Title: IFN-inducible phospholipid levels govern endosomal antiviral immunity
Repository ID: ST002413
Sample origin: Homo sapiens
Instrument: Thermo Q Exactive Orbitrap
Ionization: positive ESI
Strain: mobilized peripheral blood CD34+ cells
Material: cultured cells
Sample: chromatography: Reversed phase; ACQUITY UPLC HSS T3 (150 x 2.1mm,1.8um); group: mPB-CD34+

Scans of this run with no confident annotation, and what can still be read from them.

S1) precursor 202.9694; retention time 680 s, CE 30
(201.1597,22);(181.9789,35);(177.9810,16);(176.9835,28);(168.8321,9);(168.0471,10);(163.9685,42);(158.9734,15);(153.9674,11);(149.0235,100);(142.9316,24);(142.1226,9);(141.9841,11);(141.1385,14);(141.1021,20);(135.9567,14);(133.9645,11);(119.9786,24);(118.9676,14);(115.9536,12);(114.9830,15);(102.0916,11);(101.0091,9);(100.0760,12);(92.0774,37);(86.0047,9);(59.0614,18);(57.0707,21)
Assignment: Formula: undetermined. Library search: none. The spectrum may be mixed.

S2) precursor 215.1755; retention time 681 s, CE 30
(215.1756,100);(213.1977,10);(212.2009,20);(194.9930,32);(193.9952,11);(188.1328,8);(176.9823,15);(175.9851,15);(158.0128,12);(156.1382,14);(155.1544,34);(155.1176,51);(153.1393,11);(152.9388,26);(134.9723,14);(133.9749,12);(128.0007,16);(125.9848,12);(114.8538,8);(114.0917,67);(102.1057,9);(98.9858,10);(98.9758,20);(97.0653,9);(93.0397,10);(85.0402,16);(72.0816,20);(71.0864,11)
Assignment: Ion formula probably C11H23N2O2+. The call may need more than this one scan.

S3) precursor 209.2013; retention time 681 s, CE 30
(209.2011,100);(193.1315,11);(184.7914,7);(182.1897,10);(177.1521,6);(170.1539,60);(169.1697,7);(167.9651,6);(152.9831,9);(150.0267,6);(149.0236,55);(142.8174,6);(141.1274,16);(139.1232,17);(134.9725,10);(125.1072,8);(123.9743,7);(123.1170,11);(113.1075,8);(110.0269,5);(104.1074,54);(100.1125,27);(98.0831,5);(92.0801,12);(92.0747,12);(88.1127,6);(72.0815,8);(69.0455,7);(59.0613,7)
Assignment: Ion formula probably C13H25N2+. The call may need more than this one scan. Much of the strong signal is not assigned to this ion.

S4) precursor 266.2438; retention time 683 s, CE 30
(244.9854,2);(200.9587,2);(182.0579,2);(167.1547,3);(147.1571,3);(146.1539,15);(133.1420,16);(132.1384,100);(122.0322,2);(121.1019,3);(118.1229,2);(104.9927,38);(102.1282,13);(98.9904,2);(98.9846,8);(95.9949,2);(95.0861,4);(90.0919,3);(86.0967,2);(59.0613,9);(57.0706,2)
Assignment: Low-mass fragments fit 132.1384 C7H18NO+, 102.1282 C6H16N+. Formula: undetermined. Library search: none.

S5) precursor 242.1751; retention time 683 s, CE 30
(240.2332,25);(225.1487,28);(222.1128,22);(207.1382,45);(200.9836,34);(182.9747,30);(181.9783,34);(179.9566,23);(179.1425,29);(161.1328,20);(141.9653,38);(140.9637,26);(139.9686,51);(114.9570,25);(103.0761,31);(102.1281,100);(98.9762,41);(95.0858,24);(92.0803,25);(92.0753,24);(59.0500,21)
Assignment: The ion is C13H24NO3+. Much of the strong signal is not assigned to this ion.

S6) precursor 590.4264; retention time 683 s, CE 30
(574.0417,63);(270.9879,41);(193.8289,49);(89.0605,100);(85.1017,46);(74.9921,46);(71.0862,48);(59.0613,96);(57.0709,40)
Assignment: Ion formula probably C31H60NO9+.

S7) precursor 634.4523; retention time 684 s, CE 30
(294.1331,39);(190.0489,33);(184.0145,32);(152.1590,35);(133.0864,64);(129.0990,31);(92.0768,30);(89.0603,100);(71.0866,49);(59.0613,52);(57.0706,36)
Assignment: [M+NH4]+ of C33H60O10; best candidate, uncertain: Nonoxynol-9, CCCCCCCCCc1ccc(OCCOCCOCCOCCOCCOCCOCCOCCOCCO)cc1. Class: Phenol ethers. Confidence 0.69.
Structure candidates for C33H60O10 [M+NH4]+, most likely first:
Nonoxynol-9, CCCCCCCCCc1ccc(OCCOCCOCCOCCOCCOCCOCCOCCOCCO)cc1, p=69%
something else, p=31%
Peaks:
57.0706: C4H9+
71.0866: C5H11+
89.0603: C4H9O2+
133.0864: C6H13O3+

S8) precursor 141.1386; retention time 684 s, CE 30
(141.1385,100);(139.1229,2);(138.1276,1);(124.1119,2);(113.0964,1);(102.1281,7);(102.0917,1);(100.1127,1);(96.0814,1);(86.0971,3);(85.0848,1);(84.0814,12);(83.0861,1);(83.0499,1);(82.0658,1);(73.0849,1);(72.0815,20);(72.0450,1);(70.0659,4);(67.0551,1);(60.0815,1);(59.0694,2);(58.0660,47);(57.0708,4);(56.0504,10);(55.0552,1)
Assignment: Likely formula C8H16N2 ([M+H]+, ion C8H17N2+). Confidence 0.72.
Peaks:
56.0504: C3H6N+ (C5H11N lost)
57.0708: C4H9+ (C4H8N2 lost)
58.0660: C3H8N+ (C5H9N lost)
70.0659: C4H8N+ (C4H9N lost)
72.0815: C4H10N+ (C4H7N lost)
84.0814: C5H10N+ (C3H7N lost)
86.0971: C5H12N+ (C3H5N lost)
102.1281: C6H16N+ (C2HN lost)
141.1385: C8H17N2+ (precursor)

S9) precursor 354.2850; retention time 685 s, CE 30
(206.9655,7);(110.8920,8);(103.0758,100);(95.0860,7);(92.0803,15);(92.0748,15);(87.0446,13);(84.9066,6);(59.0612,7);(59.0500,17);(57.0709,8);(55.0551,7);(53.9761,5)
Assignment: The ion is C17H40NO6+. A better scan would help confirm this. Confidence 0.91.
Structure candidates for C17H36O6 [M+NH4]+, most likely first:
COCCOCCOCCOCCOCCOCCCC(C)C, p=8%
CCCCCCOCCOCCOCCOCCOCCOC, p=4%
something else, p=88%
Peaks:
55.0551: C4H7+
57.0709: C4H9+
59.0500: C3H7O+
87.0446: C4H7O2+
95.0860: C7H11+
103.0758: C5H11O2+

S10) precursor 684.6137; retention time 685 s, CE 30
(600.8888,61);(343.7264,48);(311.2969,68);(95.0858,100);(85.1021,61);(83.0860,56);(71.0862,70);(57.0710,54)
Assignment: Ion formula probably C41H82NO6+.
Peaks:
57.0710: C4H9+
71.0862: C5H11+
83.0860: C6H11+
85.1021: C6H13+
95.0858: C7H11+

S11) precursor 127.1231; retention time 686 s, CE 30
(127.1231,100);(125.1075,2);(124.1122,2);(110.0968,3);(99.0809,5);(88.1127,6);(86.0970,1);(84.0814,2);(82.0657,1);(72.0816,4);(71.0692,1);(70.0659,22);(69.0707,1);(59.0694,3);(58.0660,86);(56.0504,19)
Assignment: Likely formula C7H14N2 ([M+H]+, ion C7H15N2+). Confidence 0.71.
Peaks:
56.0504: C3H6N+ (C4H9N lost)
58.0660: C3H8N+ (C4H7N lost)
70.0659: C4H8N+ (C3H7N lost)
72.0816: C4H10N+ (C3H5N lost)
88.1127: C5H14N+ (C2HN lost)
127.1231: C7H15N2+ (precursor)

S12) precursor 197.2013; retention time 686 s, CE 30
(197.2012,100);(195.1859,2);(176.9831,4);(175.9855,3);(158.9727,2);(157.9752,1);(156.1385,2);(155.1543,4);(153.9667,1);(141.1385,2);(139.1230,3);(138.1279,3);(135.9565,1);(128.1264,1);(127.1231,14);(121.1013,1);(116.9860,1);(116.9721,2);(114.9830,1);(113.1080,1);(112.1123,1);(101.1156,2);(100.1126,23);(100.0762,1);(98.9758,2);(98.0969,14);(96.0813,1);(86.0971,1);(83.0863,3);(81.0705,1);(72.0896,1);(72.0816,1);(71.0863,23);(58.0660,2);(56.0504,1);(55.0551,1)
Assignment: Likely formula C12H24N2 ([M+H]+, ion C12H25N2+). Confidence 0.80.
Peaks:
55.0551: C4H7+
58.0660: C3H8N+
71.0863: C5H11+
72.0816: C4H10N+
81.0705: C6H9+
83.0863: C6H11+
86.0971: C5H12N+
96.0813: C6H10N+
98.0969: C6H12N+ (C6H13N lost)
100.1126: C6H14N+ (C6H11N lost)
127.1231: C7H15N2+ (C5H10 lost)
138.1279: C9H16N+ (C3H9N lost)
139.1230: C8H15N2+ (C4H10 lost)
141.1385: C8H17N2+ (C4H8 lost)
155.1543: C9H19N2+ (C3H6 lost)
197.2012: C12H25N2+ (precursor)

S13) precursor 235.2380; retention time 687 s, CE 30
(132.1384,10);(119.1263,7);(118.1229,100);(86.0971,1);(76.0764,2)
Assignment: Possibly a dimer of the ion at 118.1229. Low-mass fragments fit 132.1384 C7H18NO+, 118.1229 C6H16NO+. Formula: undetermined. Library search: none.

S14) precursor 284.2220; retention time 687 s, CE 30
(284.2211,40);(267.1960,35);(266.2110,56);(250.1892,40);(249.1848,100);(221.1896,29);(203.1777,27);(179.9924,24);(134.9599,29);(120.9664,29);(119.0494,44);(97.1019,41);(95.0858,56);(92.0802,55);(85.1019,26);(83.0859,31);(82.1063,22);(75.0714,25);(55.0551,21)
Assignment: The ion is C16H30NO3+.

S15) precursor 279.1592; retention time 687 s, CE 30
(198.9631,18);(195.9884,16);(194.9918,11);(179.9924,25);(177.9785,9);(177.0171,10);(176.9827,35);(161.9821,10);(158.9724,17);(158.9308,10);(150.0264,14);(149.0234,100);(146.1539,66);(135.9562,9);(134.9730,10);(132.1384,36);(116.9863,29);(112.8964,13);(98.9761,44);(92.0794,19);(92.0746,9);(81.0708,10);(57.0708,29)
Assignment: Tentatively Dibutyl phthalate, CCCCOC(=O)c1ccccc1C(=O)OCCCC or a related isomer (C16H22O4, [M+H]+). Much of the strong signal is not assigned to this ion.

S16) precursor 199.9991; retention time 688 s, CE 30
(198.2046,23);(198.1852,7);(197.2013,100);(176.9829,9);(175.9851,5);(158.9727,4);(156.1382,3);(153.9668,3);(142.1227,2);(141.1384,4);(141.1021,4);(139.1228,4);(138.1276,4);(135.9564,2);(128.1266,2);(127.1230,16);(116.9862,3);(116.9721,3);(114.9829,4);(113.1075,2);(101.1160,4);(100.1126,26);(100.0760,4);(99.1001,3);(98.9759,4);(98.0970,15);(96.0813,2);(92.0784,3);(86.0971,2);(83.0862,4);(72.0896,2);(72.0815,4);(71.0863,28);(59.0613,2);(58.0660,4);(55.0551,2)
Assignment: Formula: undetermined. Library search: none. The spectrum may be mixed.
